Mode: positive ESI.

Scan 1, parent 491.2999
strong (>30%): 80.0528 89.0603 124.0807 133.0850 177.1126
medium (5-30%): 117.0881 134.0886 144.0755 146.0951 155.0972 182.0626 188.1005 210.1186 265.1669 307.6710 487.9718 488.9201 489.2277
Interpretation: Ion formula probably C28H43O7+. Much of the strong signal is not assigned to this ion. Observed at 3.8 min.

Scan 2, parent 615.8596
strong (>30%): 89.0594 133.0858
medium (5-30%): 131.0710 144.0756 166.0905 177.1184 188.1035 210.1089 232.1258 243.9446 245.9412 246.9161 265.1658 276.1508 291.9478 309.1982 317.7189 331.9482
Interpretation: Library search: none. No formula scored well. Low-mass fragments fit 144.0756 C5H10N3O2+, 131.0710 C6H11O3+, 89.0594 C4H9O2+. Often a marker: 89.0594 (polyethylene glycol unit); isomers are possible. Observed at 3.6 min.

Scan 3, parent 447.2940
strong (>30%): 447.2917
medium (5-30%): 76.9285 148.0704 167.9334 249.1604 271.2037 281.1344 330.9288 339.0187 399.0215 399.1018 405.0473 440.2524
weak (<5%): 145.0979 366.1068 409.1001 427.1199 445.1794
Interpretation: Ion formula probably C21H44NaO8+. This ion alone may not settle the call. Observed at 4.0 min.

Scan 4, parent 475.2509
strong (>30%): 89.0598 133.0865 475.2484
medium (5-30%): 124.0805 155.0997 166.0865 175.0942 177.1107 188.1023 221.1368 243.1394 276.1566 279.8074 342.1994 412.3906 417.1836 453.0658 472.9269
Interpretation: Ion formula probably C21H40NaO10+. This ion alone may not settle the call. Observed at 3.7 min.

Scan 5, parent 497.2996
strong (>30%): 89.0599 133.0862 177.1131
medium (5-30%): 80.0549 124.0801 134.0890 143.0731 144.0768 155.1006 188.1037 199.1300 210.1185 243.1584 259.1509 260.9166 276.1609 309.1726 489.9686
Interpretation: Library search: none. No formula scored well. Low-mass fragments fit 133.0862 C6H13O3+, 89.0599 C4H9O2+. Often a marker: 133.0862 (polyethylene glycol unit), 89.0599 (polyethylene glycol unit); isomers are possible. Observed at 3.8 min.

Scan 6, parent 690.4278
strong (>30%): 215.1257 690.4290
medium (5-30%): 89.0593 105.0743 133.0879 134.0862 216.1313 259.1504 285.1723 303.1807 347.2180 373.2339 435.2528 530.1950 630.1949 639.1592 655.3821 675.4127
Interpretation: Ion formula probably C31H64NO15+. This scan alone may not settle the call. Observed at 3.9 min.

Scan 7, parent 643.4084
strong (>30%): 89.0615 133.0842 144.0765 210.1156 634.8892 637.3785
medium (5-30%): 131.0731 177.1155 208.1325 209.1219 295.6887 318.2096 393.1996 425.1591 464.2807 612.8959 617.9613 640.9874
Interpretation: Ion formula probably C34H59O11+. This scan alone may not settle the call. Much of the strong signal is not assigned to this ion. Observed at 3.6 min.

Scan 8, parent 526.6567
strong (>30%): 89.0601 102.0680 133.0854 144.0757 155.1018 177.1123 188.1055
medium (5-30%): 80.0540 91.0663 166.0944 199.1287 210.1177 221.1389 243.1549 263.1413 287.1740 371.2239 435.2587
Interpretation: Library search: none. No formula scored well. Low-mass fragments fit 144.0757 C5H10N3O2+, 89.0601 C4H9O2+. Often a marker: 89.0601 (polyethylene glycol unit); isomers are possible. Observed at 3.8 min.

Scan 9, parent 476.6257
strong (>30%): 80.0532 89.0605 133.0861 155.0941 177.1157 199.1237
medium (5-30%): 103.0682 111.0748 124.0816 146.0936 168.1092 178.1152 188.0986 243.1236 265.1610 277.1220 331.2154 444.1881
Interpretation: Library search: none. No formula scored well. Low-mass fragments fit 133.0861 C6H13O3+, 89.0605 C4H9O2+. Often a marker: 133.0861 (polyethylene glycol unit), 89.0605 (polyethylene glycol unit); isomers are possible. Observed at 3.7 min.

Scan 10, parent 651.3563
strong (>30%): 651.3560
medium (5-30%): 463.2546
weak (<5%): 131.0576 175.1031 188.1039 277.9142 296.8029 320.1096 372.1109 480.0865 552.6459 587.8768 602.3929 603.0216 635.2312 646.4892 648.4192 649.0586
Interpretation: Ion formula probably C29H56NaO14+. This ion alone may not settle the call. Observed at 3.9 min.

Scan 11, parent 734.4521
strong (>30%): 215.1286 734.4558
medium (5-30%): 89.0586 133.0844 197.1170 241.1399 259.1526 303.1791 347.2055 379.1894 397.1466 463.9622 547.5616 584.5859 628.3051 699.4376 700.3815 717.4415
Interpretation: C33H68NO16+; most likely C33H64O16 as [M+NH4]+. No structure assigned. This scan alone may not settle the call. Estimated probability 0.88. Observed at 4.0 min.
Possible structures for C33H64O16 [M+NH4]+ (probability): 0.16 O=C(O)CCCCCCCC(=O)OCCOCCOCCOCCOCCOCCOCCOCCOCCOCCOCCOCCO (in silico); 0.84 other
Assigned peaks: 89.0586: C4H9O2+; 197.1170: C11H17O3+; 215.1286: C11H19O4+; 259.1526: C13H23O5+; 303.1791: C15H27O6+; 347.2055: C17H31O7+; 379.1894: C24H27O4+; 397.1466: C19H25O9+; 734.4558: C33H68NO16+ (precursor)

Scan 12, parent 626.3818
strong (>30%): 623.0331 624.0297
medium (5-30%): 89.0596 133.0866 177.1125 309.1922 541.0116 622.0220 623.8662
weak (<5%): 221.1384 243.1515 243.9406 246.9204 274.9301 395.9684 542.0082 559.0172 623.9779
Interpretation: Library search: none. No formula scored well. Low-mass fragments fit 133.0866 C6H13O3+, 89.0596 C4H9O2+. Observed at 3.6 min.

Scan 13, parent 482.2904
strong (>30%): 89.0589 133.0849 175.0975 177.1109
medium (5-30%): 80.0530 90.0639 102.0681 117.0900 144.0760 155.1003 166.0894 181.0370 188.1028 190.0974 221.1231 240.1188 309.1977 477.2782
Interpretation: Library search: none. No formula scored well. Low-mass fragments fit 144.0760 C5H10N3O2+, 89.0589 C4H9O2+. Often a marker: 89.0589 (polyethylene glycol unit); isomers are possible. Observed at 3.7 min.

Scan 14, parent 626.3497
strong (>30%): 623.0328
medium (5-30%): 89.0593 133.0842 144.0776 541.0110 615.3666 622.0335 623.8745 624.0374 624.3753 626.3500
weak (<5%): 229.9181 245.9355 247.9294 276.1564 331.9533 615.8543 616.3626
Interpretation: Ion formula probably C30H53NNaO11+. This ion alone may not settle the call. Much of the strong signal is not assigned to this ion. Observed at 3.6 min.

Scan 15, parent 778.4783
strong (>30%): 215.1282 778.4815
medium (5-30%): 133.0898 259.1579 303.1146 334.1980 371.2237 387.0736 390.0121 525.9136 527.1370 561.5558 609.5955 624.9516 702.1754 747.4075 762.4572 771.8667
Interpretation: Composition C35H72NO17+; not identified further. This scan alone may not settle the call. Observed at 4.0 min.

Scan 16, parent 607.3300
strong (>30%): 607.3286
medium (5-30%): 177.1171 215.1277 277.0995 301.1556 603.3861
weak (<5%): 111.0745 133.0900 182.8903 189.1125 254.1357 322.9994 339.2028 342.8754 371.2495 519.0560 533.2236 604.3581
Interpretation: Ion formula probably C29H51O13+. This scan alone may not settle the call. Observed at 3.9 min.

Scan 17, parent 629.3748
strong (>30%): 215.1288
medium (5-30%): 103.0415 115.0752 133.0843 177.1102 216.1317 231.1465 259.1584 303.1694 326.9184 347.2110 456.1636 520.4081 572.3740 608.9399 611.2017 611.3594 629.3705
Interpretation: Ion formula probably C29H57O14+. This scan alone may not settle the call. Observed at 3.9 min.

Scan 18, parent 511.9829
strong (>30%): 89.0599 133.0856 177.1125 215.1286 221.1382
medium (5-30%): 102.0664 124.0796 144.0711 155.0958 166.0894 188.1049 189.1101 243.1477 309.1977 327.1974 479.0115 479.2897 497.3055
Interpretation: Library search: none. No formula scored well. Low-mass fragments fit 89.0599 C4H9O2+. Often a marker: 89.0599 (polyethylene glycol unit); isomers are possible. Observed at 3.8 min.

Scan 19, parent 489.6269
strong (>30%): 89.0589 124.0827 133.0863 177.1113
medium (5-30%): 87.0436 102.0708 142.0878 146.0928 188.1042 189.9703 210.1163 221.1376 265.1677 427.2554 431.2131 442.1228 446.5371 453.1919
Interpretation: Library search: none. No formula scored well. Low-mass fragments fit 133.0863 C6H13O3+, 89.0589 C4H9O2+, 87.0436 C4H7O2+. Often a marker: 133.0863 (polyethylene glycol unit), 89.0589 (polyethylene glycol unit); isomers are possible. Observed at 3.7 min.

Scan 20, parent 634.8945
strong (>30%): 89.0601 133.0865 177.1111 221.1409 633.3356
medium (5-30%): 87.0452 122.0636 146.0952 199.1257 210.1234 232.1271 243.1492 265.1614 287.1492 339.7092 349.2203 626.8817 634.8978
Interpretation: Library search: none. No formula scored well. Low-mass fragments fit 133.0865 C6H13O3+, 89.0601 C4H9O2+. Often a marker: 133.0865 (polyethylene glycol unit), 89.0601 (polyethylene glycol unit); isomers are possible. Observed at 3.6 min.

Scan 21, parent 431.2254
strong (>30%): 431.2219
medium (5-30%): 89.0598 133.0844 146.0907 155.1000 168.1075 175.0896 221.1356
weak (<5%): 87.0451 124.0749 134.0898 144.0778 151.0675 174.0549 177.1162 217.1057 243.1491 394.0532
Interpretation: Ion formula probably C19H36NaO9+. This ion alone may not settle the call. Observed at 3.6 min.

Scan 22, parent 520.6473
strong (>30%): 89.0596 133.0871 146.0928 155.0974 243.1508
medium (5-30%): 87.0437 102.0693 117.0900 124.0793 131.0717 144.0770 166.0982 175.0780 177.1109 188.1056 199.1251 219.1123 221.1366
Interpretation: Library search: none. No formula scored well. Low-mass fragments fit 89.0596 C4H9O2+, 87.0437 C4H7O2+. Often a marker: 89.0596 (polyethylene glycol unit); isomers are possible. Observed at 3.8 min.

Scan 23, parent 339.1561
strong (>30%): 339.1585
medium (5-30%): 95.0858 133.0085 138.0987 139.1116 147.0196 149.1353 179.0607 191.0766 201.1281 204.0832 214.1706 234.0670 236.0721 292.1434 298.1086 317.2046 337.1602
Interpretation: Ion formula probably C19H24NaO4+. Observed at 3.9 min.

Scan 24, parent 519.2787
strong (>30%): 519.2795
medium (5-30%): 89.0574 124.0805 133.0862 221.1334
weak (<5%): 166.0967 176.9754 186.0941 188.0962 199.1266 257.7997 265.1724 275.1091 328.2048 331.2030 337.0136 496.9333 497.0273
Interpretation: Ion formula probably C25H43O11+. This scan alone may not settle the call. Observed at 3.8 min.

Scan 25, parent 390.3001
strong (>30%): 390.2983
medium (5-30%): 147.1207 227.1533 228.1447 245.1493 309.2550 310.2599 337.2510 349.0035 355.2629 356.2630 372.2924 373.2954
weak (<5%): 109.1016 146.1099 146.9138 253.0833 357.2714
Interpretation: Composition C24H40NO3+; not identified further. Observed at 4.0 min.

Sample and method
Source: Homo sapiens
Mass spectrometer: maXis impact HD
Method: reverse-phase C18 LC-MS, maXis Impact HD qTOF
Material: stool (fecal swab)
Extract: 90% ethanol-water
Dataset: American Gut Phase 1 - Metabolomics
